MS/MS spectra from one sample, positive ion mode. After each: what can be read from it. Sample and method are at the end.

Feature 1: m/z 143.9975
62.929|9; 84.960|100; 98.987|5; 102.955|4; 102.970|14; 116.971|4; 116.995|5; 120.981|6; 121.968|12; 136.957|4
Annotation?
Likely inorganic or metal-containing ion. Confidence 0.80. Retention time: 12.3 min.

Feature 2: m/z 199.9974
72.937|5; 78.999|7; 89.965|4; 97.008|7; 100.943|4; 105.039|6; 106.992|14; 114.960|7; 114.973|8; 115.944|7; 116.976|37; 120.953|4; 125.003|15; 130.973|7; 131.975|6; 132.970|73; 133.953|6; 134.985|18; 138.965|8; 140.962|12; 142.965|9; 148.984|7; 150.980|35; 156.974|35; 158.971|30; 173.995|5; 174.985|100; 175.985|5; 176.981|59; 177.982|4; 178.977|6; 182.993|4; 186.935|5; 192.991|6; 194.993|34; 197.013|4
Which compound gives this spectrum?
Likely inorganic or metal-containing ion. Confidence 0.80. Retention time: 12.4 min.

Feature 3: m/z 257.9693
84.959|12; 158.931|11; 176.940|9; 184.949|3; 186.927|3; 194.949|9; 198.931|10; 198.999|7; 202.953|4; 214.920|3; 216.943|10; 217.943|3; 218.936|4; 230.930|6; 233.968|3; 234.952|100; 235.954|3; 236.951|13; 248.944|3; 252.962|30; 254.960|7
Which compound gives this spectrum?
Likely inorganic or metal-containing ion. Confidence 0.80. Retention time: 12.5 min.

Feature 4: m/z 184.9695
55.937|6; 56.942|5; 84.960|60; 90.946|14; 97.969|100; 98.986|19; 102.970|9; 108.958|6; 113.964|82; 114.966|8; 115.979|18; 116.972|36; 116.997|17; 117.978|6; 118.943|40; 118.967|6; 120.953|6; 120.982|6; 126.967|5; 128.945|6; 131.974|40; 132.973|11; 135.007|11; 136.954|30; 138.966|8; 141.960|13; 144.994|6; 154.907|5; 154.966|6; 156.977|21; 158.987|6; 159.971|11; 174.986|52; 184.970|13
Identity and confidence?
Likely inorganic or metal-containing ion. Confidence 0.80. Retention time: 12.5 min.

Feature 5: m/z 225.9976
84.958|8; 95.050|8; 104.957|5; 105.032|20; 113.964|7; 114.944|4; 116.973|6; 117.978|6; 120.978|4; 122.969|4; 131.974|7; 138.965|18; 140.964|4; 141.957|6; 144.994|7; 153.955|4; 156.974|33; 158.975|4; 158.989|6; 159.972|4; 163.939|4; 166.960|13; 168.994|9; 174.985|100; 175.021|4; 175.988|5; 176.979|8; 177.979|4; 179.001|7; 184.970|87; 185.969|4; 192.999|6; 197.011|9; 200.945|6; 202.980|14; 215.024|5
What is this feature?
Likely inorganic or metal-containing ion. Confidence 0.80. Retention time: 12.5 min.

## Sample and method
MS platform: impact
Study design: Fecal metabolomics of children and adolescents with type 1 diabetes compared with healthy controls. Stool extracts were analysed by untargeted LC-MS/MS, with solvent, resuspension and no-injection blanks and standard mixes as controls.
Run details: run type: blank; method: C18 reverse phase, positive ESI, Bruker Maxis Impact
Title: SEED Grants - - Fecal
